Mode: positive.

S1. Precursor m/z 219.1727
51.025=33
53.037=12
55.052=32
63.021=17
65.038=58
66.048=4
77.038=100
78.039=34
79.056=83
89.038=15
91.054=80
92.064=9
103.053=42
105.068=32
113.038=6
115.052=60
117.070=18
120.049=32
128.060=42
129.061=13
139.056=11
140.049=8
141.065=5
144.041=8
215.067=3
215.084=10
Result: Likely formula C15H22O ([M+H]+, ion C15H23O+). Much of the strong signal is not assigned to this ion. Elutes at 1.8 min.

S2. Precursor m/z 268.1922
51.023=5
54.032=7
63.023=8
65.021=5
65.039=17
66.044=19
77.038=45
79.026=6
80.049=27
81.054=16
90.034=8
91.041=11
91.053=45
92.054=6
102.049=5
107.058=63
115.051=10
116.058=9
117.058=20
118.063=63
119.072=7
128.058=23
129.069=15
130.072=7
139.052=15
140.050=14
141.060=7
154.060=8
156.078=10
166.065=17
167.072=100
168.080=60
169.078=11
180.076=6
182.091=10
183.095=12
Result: By mass alone: 65.039 C5H5+, 63.023 C5H3+. No confident formula. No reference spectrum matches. Elutes at 1.9 min.

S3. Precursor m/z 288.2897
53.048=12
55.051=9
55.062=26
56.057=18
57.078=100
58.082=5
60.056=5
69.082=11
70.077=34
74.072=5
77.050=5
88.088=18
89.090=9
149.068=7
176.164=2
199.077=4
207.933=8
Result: Tentative composition C17H38NO2+. This scan alone may not settle the call. Much of the strong signal is not assigned to this ion. Elutes at 2.1 min.

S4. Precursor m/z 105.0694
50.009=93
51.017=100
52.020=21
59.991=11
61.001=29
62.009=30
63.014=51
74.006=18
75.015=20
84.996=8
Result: Composition C8H9+; not identified further. Much of the strong signal is not assigned to this ion. Elutes at 2.0 min.

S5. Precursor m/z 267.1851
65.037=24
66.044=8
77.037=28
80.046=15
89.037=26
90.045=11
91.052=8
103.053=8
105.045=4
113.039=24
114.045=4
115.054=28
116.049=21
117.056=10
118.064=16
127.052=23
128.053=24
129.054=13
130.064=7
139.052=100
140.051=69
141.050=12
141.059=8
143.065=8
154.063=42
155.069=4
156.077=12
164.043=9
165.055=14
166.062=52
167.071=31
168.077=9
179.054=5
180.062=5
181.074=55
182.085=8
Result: Likely calcium adduct ion: CaC14H29NO+. Estimated probability 0.55. Elutes at 1.8 min.

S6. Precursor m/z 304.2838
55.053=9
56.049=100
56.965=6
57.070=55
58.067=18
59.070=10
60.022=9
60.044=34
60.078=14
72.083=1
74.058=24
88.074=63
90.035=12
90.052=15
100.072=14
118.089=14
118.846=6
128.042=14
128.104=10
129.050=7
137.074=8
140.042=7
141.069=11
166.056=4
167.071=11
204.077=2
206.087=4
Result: Likely formula C17H37NO3 ([M+H]+, ion C17H38NO3+). Estimated probability 0.73. Elutes at 2.1 min.
Candidates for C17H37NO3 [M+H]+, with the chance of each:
0.12 N,N-bis(2-hydroxyethyl)tridecan-1-amine oxide, CCCCCCCCCCCCC[N+]([O-])(CCO)CCO
0.03 CCCCCCCCCCCC[N+]([O-])(CCO)CCCO (in silico)
0.85 something else
Peak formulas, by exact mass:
55.053 C4H7+
56.049 C3H6N+
57.070 C4H9+
58.067 C3H8N+
60.044 C2H6NO+
74.058 C3H8NO+
88.074 C4H10NO+

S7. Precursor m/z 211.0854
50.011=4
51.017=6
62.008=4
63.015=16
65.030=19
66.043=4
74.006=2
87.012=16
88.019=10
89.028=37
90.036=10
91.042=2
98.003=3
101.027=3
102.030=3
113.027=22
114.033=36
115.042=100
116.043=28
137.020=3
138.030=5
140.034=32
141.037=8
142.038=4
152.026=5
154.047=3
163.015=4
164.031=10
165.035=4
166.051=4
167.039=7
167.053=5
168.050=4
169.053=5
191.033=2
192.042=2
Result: Likely formula C13H10N2O ([M+H]+, ion C13H11N2O+). This scan alone may not settle the call. Estimated probability 0.80. Elutes at 2.0 min.

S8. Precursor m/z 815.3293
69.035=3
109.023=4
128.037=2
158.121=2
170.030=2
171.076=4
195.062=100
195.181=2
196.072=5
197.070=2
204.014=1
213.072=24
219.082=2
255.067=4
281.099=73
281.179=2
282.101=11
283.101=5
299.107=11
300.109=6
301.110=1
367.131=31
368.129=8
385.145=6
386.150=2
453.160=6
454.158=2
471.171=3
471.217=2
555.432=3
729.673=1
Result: Likely CC(O)CC(=O)OC(C)CC(=O)OC(C)CC(=O)OC(C)CC(=O)OC(C)CC(=O)OC(C)CC(=O)OC(C)CC(=O)OC(C)CC(=O)OC(C)CC(=O)O (C36H56O19, [M+Na]+). Estimated probability 0.73. Elutes at 2.2 min.
Candidates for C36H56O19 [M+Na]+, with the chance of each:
0.73 CC(O)CC(=O)OC(C)CC(=O)OC(C)CC(=O)OC(C)CC(=O)OC(C)CC(=O)OC(C)CC(=O)OC(C)CC(=O)OC(C)CC(=O)OC(C)CC(=O)O
0.27 something else
Peak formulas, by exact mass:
195.062 C8H12NaO4+
213.072 C8H14NaO5+

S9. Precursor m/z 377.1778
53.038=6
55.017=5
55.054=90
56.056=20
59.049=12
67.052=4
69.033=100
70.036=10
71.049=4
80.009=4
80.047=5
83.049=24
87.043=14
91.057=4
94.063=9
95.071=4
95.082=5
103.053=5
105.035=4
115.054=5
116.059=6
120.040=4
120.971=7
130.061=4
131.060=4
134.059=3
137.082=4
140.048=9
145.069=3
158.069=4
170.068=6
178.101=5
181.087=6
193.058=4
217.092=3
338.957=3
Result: By mass alone: 87.043 C4H7O2+, 59.049 C3H7O+, 55.054 C4H7+. No confident formula. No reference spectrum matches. Elutes at 1.7 min.

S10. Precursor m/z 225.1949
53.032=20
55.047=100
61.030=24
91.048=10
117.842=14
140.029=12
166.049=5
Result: Composition C13H25N2O+; not identified further. This scan alone may not settle the call. Much of the strong signal is not assigned to this ion. Elutes at 2.0 min.

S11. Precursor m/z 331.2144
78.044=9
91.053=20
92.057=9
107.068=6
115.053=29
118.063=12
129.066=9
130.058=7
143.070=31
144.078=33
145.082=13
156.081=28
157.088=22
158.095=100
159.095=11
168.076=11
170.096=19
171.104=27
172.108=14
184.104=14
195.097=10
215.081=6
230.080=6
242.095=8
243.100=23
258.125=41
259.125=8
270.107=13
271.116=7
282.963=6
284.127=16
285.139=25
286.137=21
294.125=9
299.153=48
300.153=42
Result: Tentatively CN1C(=CC2=[N+](C)c3ccccc3C2(C)C)C(C)(C)c2ccccc21 (C23H27N2, [M]+). Much of the strong signal is not assigned to this ion. Elutes at 1.8 min.

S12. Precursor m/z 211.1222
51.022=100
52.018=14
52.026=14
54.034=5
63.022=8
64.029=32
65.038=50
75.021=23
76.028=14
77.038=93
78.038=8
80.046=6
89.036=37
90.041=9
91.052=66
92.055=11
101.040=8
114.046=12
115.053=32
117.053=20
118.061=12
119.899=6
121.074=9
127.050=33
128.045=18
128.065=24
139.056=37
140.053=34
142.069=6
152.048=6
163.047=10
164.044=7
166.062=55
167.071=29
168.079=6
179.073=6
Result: Composition C14H15N2+; not identified further. This scan alone may not settle the call. Elutes at 1.9 min.

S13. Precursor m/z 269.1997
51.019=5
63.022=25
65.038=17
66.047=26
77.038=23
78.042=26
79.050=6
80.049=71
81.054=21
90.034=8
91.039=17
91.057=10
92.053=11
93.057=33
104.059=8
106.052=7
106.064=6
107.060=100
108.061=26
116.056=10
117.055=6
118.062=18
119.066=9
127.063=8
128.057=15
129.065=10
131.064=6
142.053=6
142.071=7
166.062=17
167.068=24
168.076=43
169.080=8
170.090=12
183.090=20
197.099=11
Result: Likely formula C18H24N2 ([M+H]+, ion C18H25N2+). This scan alone may not settle the call. Estimated probability 0.93. Elutes at 1.9 min.
Candidates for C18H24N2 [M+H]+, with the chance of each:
0.22 6PPD, CC(C)CC(C)Nc1ccc(Nc2ccccc2)cc1
0.11 4-N-hexan-2-yl-1-N-phenylbenzene-1,4-diamine, CCCCC(C)Nc1ccc(Nc2ccccc2)cc1
0.67 something else
Peak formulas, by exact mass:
63.022 C5H3+
65.038 C5H5+
77.038 C6H5+
80.049 C5H6N+
90.034 C6H4N+
106.064 C7H8N+
107.060 C6H7N2+
183.090 C12H11N2+

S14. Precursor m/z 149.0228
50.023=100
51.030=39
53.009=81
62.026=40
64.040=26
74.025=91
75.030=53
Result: Tentative composition C8H5O3+. Much of the strong signal is not assigned to this ion. Elutes at 2.1 min.

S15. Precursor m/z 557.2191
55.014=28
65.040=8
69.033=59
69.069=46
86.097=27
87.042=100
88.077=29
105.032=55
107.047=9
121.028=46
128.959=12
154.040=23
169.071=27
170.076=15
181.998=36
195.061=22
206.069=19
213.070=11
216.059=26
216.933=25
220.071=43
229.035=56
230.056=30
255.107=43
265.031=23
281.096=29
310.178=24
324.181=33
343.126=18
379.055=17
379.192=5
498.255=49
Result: By mass alone: 87.042 C4H7O2+, 86.097 C5H12N+, 69.069 C5H9+, 65.040 C5H5+. No confident formula. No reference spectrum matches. Elutes at 1.8 min.

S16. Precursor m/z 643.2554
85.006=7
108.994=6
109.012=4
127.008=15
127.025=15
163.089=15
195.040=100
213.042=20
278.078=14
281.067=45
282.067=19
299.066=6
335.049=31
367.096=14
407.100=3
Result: No confident formula. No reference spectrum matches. Elutes at 2.0 min.

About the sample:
Species: Antarctic bacteria
Mass spectrometer: Agilent QTOF
Sample metadata: medium: IMA
Dataset: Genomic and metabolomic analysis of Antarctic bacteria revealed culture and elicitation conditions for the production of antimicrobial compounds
